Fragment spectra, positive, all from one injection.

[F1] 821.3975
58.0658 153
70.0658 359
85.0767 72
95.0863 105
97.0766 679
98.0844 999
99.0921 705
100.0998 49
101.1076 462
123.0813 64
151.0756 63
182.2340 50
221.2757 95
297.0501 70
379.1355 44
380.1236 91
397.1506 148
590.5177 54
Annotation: Tentatively COC1C=COC2(C)Oc3c(C)c(O)c4c(c3C2=O)C(=O)C(C=NN2CCN(C)CC2)=C(NC(=O)C(C)=CC=CC(C)C(O)C(C)C(O)C(C)C(OC(C)=O)C1C)C4=O (C43H56N4O12, [M+H]+). Class: Naphthofurans. Estimated probability 0.64. tR 7.5 min.
Candidates for C43H56N4O12 [M+H]+, with the chance of each: 0.64 COC1C=COC2(C)Oc3c(C)c(O)c4c(c3C2=O)C(=O)C(C=NN2CCN(C)CC2)=C(NC(=O)C(C)=CC=CC(C)C(O)C(C)C(O)C(C)C(OC(C)=O)C1C)C4=O; 0.36 something else
Peaks: 58.0658 C3H8N+; 70.0658 C4H8N+; 85.0767 C4H9N2+; 95.0863 C7H11+; 97.0766 C5H9N2+; 99.0921 C5H11N2+; 101.1076 C5H13N2+; 123.0813 C8H11O+; 151.0756 C9H11O2+; 297.0501 C15H9N2O5+; 379.1355 C14H23N2O10+; 380.1236 C20H18N3O5+

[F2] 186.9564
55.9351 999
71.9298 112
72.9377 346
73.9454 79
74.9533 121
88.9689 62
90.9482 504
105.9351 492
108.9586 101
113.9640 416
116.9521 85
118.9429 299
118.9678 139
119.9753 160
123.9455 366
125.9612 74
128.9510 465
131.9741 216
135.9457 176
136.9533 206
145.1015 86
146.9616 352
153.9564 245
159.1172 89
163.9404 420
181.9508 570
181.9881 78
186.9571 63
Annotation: Reads as inorganic or metal-containing ion. Estimated probability 0.80. tR 7.5 min.

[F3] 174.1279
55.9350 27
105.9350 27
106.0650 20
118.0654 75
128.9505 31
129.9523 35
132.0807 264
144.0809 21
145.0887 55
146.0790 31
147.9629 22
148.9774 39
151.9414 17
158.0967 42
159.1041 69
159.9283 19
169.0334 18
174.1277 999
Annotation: Likely 2,2,4-Trimethyl-1,2-dihydroquinoline, CC1=CC(C)(C)Nc2ccccc21 (C12H15N, [M+H]+). Class: Quinolines and derivatives. Estimated probability 0.89. tR 7.5 min.
Candidates for C12H15N [M+H]+, with the chance of each: 0.89 2,2,4-Trimethyl-1,2-dihydroquinoline, CC1=CC(C)(C)Nc2ccccc21; 0.11 something else
Peaks: 106.0650 C7H8N+ (C5H8 lost); 118.0654 C8H8N+ (C4H8 lost); 132.0807 C9H10N+ (C3H6 lost); 144.0809 C10H10N+ (C2H6 lost); 145.0887 C10H11N+•; 158.0967 C11H12N+ (CH4 lost); 159.1041 C11H13N+•; 174.1277 C12H16N+ precursor

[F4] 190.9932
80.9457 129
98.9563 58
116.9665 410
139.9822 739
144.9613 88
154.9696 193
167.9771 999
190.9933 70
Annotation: Reads as inorganic or metal-containing ion. Estimated probability 0.80. tR 7.5 min.

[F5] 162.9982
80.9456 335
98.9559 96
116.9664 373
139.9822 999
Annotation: Reads as inorganic or metal-containing ion. Estimated probability 0.80. tR 7.5 min.

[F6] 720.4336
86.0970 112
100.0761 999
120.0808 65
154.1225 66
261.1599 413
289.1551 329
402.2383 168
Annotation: [M+H]+ of C40H57N5O7; probably Carfilzomib, CC(C)CC(NC(=O)C(CCc1ccccc1)NC(=O)CN1CCOCC1)C(=O)NC(Cc1ccccc1)C(=O)NC(CC(C)C)C(=O)C1(C)CO1 or a near isomer. Class: Polypeptides. Estimated probability 0.80. tR 7.5 min.
Candidates for C40H57N5O7 [M+H]+, with the chance of each: 0.80 Carfilzomib, CC(C)CC(NC(=O)C(CCc1ccccc1)NC(=O)CN1CCOCC1)C(=O)NC(Cc1ccccc1)C(=O)NC(CC(C)C)C(=O)C1(C)CO1; 0.20 something else
Peaks: 86.0970 C5H12N+; 100.0761 C5H10NO+; 120.0808 C8H10N+; 154.1225 C9H16NO+; 261.1599 C15H21N2O2+; 289.1551 C16H21N2O3+; 402.2383 C22H32N3O4+

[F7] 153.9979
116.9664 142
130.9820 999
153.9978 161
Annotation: Reads as inorganic or metal-containing ion. Estimated probability 0.80. tR 7.5 min.

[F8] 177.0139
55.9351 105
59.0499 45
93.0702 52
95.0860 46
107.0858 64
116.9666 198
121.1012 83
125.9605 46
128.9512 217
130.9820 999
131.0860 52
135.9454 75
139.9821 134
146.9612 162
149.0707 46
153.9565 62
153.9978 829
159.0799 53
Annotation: Reads as inorganic or metal-containing ion. Estimated probability 0.80. tR 7.5 min.

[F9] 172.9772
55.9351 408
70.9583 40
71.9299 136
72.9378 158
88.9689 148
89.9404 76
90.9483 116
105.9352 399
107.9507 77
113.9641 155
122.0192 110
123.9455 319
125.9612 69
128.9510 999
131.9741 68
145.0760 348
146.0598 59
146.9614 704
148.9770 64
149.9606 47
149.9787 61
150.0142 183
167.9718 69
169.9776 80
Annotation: Reads as inorganic or metal-containing ion. Estimated probability 0.80. tR 7.5 min.

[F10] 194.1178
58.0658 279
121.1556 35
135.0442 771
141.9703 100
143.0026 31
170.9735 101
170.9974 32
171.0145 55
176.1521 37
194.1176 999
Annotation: Ion formula C11H16NO2+; adduct and structure open. This scan alone may not settle the call. Estimated probability 0.97. tR 7.5 min.
Peaks: 58.0658 C3H8N+ (C8H8O2 lost); 135.0442 C8H7O2+ (C3H9N lost); 194.1176 C11H16NO2+ precursor

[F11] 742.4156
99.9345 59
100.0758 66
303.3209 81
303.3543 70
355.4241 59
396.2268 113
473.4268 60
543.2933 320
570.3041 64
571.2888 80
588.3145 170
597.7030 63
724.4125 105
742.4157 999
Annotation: Tentatively Carfilzomib, CC(C)CC(NC(=O)C(CCc1ccccc1)NC(=O)CN1CCOCC1)C(=O)NC(Cc1ccccc1)C(=O)NC(CC(C)C)C(=O)C1(C)CO1 or a related isomer (C40H57N5O7, [M+Na]+). This scan alone may not settle the call. Estimated probability 0.54. tR 7.5 min.
Candidates for C40H57N5O7 [M+Na]+, with the chance of each: 0.54 Carfilzomib, CC(C)CC(NC(=O)C(CCc1ccccc1)NC(=O)CN1CCOCC1)C(=O)NC(Cc1ccccc1)C(=O)NC(CC(C)C)C(=O)C1(C)CO1; 0.06 CC(C)CC(NC(=O)C(Cc1ccccc1)NC(=O)C(C)CC(C)NC(=O)C(CCc1ccccc1)NC(=O)CN1CCOCC1)C(=O)C1(C)CO1; 0.04 CCCCC(NC(=O)C(Cc1ccccc1)NC(=O)C(CC(C)C)NC(=O)C(CCc1ccccc1)NC(=O)CN1CCOCC1)C(=O)C1(C)CO1; 0.36 something else
Peaks: 100.0758 C5H10NO+; 396.2268 C21H31N3NaO3+; 543.2933 C30H40N4NaO4+ (C10H17NO3 lost); 570.3041 C31H41N5NaO4+ (C9H16O3 lost); 571.2888 C31H40N4NaO5+ (C9H17NO2 lost); 588.3145 C31H43N5NaO5+ (C9H14O2 lost); 742.4157 C40H57N5NaO7+ precursor

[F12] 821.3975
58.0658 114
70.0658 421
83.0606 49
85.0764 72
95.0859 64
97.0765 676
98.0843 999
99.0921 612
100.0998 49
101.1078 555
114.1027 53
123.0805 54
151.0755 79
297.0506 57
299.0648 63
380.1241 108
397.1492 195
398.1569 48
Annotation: Tentatively COC1C=COC2(C)Oc3c(C)c(O)c4c(c3C2=O)C(=O)C(C=NN2CCN(C)CC2)=C(NC(=O)C(C)=CC=CC(C)C(O)C(C)C(O)C(C)C(OC(C)=O)C1C)C4=O (C43H56N4O12, [M+H]+). Class: Naphthofurans. Estimated probability 0.65. tR 7.5 min.
Candidates for C43H56N4O12 [M+H]+, with the chance of each: 0.65 COC1C=COC2(C)Oc3c(C)c(O)c4c(c3C2=O)C(=O)C(C=NN2CCN(C)CC2)=C(NC(=O)C(C)=CC=CC(C)C(O)C(C)C(O)C(C)C(OC(C)=O)C1C)C4=O; 0.35 something else
Peaks: 58.0658 C3H8N+; 70.0658 C4H8N+; 83.0606 C4H7N2+; 85.0764 C4H9N2+; 95.0859 C7H11+; 97.0765 C5H9N2+; 99.0921 C5H11N2+; 101.1078 C5H13N2+; 114.1027 C5H12N3+; 123.0805 C8H11O+; 151.0755 C9H11O2+; 297.0506 C15H9N2O5+; 380.1241 C20H18N3O5+; 397.1492 C19H25O9+; 398.1569 C17H24N3O8+

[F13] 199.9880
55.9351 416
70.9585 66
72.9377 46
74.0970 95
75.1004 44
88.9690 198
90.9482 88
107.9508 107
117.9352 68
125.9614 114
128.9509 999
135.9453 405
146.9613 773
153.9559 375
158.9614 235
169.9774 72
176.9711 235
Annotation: Reads as inorganic or metal-containing ion. Estimated probability 0.80. tR 7.5 min.

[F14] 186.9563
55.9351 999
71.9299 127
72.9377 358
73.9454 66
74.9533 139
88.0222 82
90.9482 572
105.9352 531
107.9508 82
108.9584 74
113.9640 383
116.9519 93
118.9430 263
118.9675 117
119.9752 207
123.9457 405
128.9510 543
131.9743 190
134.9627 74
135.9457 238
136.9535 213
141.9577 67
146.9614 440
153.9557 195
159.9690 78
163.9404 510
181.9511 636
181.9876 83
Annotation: Reads as inorganic or metal-containing ion. Estimated probability 0.80. tR 7.6 min.

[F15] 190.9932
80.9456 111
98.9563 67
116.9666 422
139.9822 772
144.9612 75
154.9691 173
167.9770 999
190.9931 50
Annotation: Reads as inorganic or metal-containing ion. Estimated probability 0.80. tR 7.6 min.

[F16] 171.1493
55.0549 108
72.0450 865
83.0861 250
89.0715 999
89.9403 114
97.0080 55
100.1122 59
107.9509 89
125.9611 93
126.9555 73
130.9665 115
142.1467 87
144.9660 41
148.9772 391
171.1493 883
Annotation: Likely formula C9H18N2O ([M+H]+, ion C9H19N2O+). Estimated probability 0.87. tR 7.6 min.
Candidates for C9H18N2O [M+H]+, with the chance of each: 0.49 3-Cyclohexyl-1,1-dimethylurea, CN(C)C(=O)NC1CCCCC1; 0.51 something else
Peaks: 55.0549 C4H7+ (C5H12N2O lost); 72.0450 C3H6NO+ (C6H13N lost); 83.0861 C6H11+ (C3H8N2O lost); 89.0715 C3H9N2O+ (C6H10 lost); 100.1122 C6H14N+ (C3H5NO lost); 171.1493 C9H19N2O+ precursor

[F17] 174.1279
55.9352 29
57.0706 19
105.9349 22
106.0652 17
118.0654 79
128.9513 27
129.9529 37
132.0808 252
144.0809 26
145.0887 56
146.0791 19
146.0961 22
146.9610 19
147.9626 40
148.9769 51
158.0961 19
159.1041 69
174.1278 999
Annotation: Likely 2,2,4-Trimethyl-1,2-dihydroquinoline, CC1=CC(C)(C)Nc2ccccc21 (C12H15N, [M+H]+). Class: Quinolines and derivatives. Estimated probability 0.90. tR 7.6 min.
Candidates for C12H15N [M+H]+, with the chance of each: 0.90 2,2,4-Trimethyl-1,2-dihydroquinoline, CC1=CC(C)(C)Nc2ccccc21; 0.10 something else
Peaks: 57.0706 C4H9+ (C8H7N lost); 106.0652 C7H8N+ (C5H8 lost); 118.0654 C8H8N+ (C4H8 lost); 132.0808 C9H10N+ (C3H6 lost); 144.0809 C10H10N+ (C2H6 lost); 145.0887 C10H11N+•; 146.0961 C10H12N+ (C2H4 lost); 158.0961 C11H12N+ (CH4 lost); 159.1041 C11H13N+•; 174.1278 C12H16N+ precursor

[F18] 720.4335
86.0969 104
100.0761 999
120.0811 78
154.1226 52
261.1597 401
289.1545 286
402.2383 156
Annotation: [M+H]+ of C40H57N5O7; probably Carfilzomib, CC(C)CC(NC(=O)C(CCc1ccccc1)NC(=O)CN1CCOCC1)C(=O)NC(Cc1ccccc1)C(=O)NC(CC(C)C)C(=O)C1(C)CO1 or a near isomer. Class: Polypeptides. Estimated probability 0.80. tR 7.6 min.
Candidates for C40H57N5O7 [M+H]+, with the chance of each: 0.80 Carfilzomib, CC(C)CC(NC(=O)C(CCc1ccccc1)NC(=O)CN1CCOCC1)C(=O)NC(Cc1ccccc1)C(=O)NC(CC(C)C)C(=O)C1(C)CO1; 0.20 something else
Peaks: 86.0969 C5H12N+; 100.0761 C5H10NO+; 120.0811 C8H10N+; 154.1226 C9H16NO+; 261.1597 C15H21N2O2+; 289.1545 C16H21N2O3+; 402.2383 C22H32N3O4+

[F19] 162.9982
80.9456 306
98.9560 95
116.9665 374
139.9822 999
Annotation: Reads as inorganic or metal-containing ion. Estimated probability 0.80. tR 7.6 min.

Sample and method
MS platform: Q Exactive HF
Preparation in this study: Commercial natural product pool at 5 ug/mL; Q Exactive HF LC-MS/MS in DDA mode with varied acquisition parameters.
Dose: 5 ug/mL
Material: commercial natural products pool
Method: DDA, Top 15
Dataset: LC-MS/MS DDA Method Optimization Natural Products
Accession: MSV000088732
